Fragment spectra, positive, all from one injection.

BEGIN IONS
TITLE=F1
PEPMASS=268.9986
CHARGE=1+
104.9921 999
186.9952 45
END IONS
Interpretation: Probably not a sample metabolite as such: salt cluster ion, C6H9O6Na4+. It comes off at 11.6 min. Collision energy 35.

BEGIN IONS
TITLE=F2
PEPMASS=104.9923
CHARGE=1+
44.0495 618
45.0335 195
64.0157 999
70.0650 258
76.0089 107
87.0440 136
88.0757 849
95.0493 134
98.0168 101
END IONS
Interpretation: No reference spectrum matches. No confident formula. It comes off at 11.6 min. Collision energy 35.

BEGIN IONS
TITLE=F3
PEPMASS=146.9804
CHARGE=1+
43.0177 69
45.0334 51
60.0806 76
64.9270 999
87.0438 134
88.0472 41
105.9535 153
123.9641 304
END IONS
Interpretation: Likely inorganic or metal-containing ion. It comes off at 11.7 min. Collision energy 35.

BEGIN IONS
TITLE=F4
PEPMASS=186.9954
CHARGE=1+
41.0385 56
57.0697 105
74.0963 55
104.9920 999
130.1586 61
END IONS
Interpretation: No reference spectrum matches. No confident formula. It comes off at 11.6 min. Collision energy 35.

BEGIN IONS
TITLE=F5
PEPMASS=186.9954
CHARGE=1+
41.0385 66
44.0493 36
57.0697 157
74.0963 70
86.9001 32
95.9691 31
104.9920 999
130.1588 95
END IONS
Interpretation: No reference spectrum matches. No confident formula. It comes off at 11.7 min. Collision energy 35.

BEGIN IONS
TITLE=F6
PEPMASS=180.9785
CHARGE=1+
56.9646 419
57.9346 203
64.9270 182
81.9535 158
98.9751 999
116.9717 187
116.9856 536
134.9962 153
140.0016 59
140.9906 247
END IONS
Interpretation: Likely inorganic or metal-containing ion. The spectrum may be mixed. It comes off at 11.6 min. Collision energy 35.

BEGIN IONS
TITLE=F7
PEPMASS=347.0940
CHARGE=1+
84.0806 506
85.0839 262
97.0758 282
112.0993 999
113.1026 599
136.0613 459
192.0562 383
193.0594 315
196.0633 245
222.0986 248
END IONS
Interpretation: Ion C10H23N2O7S2+, likely [M+H]+ of C10H22N2O7S2; structure open. A better scan would help confirm this. It comes off at 11.6 min. Collision energy 35.
Possible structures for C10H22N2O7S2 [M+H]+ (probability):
O=S(=O)(O)CCOCCN1CCN(CCS(=O)(=O)O)CC1 (in silico): 19%
O=S(=O)(O)CCOS(=O)(=O)CCN1CCN(CCO)CC1: 5%
other: 76%
Annotated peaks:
m/z 196.0633 C6H14NO4S+
m/z 193.0594 C9H9N2O3+
m/z 97.0758 C5H9N2+
m/z 84.0806 C5H10N+

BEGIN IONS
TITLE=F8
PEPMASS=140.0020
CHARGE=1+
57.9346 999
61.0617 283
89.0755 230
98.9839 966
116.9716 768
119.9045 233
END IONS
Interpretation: Likely inorganic or metal-containing ion. It comes off at 11.5 min. Collision energy 35.

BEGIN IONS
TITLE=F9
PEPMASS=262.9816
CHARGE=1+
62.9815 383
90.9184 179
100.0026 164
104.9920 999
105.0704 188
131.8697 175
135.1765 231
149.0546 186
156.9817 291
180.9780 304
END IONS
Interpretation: Likely inorganic or metal-containing ion. A better scan would help confirm this. It comes off at 11.5 min. Collision energy 35.

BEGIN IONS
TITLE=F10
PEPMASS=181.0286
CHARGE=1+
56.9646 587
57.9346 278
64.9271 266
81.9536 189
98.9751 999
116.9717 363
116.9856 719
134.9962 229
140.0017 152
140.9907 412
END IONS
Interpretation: Likely inorganic or metal-containing ion. It comes off at 11.6 min. Collision energy 35.

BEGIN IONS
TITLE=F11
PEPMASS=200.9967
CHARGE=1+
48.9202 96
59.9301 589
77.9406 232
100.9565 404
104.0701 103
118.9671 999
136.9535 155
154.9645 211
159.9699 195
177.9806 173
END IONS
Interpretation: Likely inorganic or metal-containing ion. It comes off at 11.6 min. Collision energy 35.

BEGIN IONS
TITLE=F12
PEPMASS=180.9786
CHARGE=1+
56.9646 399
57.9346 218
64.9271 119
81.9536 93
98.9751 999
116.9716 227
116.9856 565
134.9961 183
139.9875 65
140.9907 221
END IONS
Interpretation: Likely inorganic or metal-containing ion. The spectrum may be mixed. It comes off at 11.7 min. Collision energy 35.

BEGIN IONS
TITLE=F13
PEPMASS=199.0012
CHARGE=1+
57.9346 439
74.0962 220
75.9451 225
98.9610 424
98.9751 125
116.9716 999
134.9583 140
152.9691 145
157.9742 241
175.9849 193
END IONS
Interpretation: Likely inorganic or metal-containing ion. It comes off at 11.7 min. Collision energy 35.

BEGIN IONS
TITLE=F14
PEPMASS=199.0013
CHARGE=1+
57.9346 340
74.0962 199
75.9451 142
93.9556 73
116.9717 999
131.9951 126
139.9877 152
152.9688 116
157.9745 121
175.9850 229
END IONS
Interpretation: Likely inorganic or metal-containing ion. It comes off at 11.6 min. Collision energy 35.

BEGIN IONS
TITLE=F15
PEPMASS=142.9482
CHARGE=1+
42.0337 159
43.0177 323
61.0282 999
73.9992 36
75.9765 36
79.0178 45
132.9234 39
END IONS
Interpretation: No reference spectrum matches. No confident formula. It comes off at 11.6 min. Collision energy 35.

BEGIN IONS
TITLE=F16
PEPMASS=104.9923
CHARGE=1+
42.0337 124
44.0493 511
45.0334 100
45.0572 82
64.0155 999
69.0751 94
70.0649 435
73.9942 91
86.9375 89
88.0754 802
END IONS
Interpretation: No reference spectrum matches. No confident formula. It comes off at 11.6 min. Collision energy 35.

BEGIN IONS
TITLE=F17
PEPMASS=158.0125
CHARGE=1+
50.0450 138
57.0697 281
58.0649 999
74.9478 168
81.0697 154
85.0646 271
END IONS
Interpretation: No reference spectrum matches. No confident formula. The spectrum may be mixed. It comes off at 11.7 min. Collision energy 35.

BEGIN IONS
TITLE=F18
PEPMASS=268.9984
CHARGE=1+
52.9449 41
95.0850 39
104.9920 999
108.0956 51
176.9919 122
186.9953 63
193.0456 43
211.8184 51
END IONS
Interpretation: Probably not a sample metabolite as such: salt cluster ion, C6H9O6Na4+. It comes off at 11.6 min. Collision energy 35.

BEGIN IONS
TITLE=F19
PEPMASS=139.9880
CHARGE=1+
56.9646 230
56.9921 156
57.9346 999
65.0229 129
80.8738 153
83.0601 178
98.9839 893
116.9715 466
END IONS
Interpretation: Likely inorganic or metal-containing ion. The spectrum may be mixed. It comes off at 11.7 min. Collision energy 35.

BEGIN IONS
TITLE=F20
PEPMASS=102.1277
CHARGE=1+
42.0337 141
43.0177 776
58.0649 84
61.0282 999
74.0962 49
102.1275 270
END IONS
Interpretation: Composition C6H16N+; not identified further. Some main peaks are unassigned, so the spectrum may be mixed. It comes off at 11.5 min. Collision energy 35.

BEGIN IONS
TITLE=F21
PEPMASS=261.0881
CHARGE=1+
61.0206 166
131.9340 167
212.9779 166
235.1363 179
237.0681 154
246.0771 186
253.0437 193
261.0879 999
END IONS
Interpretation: Composition C8H18N2NaO4S+; not identified further. This ion alone may not settle the call. It comes off at 11.6 min. Collision energy 35.

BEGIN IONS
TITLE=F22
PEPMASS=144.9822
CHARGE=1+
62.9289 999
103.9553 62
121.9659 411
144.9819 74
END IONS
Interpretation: Likely inorganic or metal-containing ion. It comes off at 11.6 min. Collision energy 35.

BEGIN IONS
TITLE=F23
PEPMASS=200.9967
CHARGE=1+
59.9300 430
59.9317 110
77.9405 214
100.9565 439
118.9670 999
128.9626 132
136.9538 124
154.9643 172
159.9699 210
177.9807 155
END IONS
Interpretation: Likely inorganic or metal-containing ion. It comes off at 11.7 min. Collision energy 35.

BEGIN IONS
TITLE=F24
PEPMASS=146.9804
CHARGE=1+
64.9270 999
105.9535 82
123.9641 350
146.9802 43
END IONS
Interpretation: Likely inorganic or metal-containing ion. It comes off at 11.6 min. Collision energy 35.

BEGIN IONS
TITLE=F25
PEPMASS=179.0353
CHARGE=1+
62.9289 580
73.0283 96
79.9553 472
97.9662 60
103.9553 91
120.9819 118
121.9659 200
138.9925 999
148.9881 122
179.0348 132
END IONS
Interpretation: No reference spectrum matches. No confident formula. Low-mass fragments fit 73.0283 C3H5O2+. It comes off at 11.7 min. Collision energy 35.

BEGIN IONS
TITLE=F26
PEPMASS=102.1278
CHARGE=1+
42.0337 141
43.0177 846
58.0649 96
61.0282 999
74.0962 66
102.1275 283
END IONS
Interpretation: Composition C6H16N+; not identified further. Some main peaks are unassigned, so the spectrum may be mixed. It comes off at 11.6 min. Collision energy 35.

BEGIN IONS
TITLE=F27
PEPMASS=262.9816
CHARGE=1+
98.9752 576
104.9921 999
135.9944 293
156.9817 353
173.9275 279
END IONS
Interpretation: Likely inorganic or metal-containing ion. A better scan would help confirm this. It comes off at 11.6 min. Collision energy 35.

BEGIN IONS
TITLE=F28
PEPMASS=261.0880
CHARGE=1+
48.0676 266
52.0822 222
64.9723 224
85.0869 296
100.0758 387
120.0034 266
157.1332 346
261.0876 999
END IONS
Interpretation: Composition C8H18N2NaO4S+; not identified further. This ion alone may not settle the call. It comes off at 11.7 min. Collision energy 35.

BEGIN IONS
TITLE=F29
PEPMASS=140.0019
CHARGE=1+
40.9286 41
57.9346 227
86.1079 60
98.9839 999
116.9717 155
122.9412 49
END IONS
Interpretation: Likely inorganic or metal-containing ion. It comes off at 11.6 min. Collision energy 35.

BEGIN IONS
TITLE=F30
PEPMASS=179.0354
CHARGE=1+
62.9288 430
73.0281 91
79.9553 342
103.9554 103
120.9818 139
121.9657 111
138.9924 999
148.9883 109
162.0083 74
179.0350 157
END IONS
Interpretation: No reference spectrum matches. No confident formula. Low-mass fragments fit 73.0281 C3H5O2+. It comes off at 11.6 min. Collision energy 35.

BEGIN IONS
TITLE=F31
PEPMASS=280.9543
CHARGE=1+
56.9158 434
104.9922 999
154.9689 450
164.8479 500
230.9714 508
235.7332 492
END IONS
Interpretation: Likely inorganic or metal-containing ion. It comes off at 11.5 min. Collision energy 35.

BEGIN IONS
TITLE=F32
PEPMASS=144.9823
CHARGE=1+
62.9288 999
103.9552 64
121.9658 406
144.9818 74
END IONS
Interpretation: Likely inorganic or metal-containing ion. It comes off at 11.7 min. Collision energy 35.

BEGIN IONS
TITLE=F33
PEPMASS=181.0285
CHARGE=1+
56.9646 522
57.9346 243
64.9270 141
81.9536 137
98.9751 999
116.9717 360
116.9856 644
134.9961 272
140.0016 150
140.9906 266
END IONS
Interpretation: Likely inorganic or metal-containing ion. It comes off at 11.7 min. Collision energy 35.

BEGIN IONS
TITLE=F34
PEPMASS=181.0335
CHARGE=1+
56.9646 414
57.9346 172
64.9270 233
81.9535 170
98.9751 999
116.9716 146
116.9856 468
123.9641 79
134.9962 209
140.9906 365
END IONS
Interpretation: Likely inorganic or metal-containing ion. The spectrum may be mixed. It comes off at 11.5 min. Collision energy 35.

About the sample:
Sample origin: Homo sapiens
Instrument: Thermo Orbitrap Fusion Lumos Tribrid
Sample metadata: treatment: rapamycin (mTOR inhibitor); health: leukemia, short-term responder to CD19 CAR T therapy; material: CAR-T cells; method: HILIC positive mode; outcome: Short term responders
Data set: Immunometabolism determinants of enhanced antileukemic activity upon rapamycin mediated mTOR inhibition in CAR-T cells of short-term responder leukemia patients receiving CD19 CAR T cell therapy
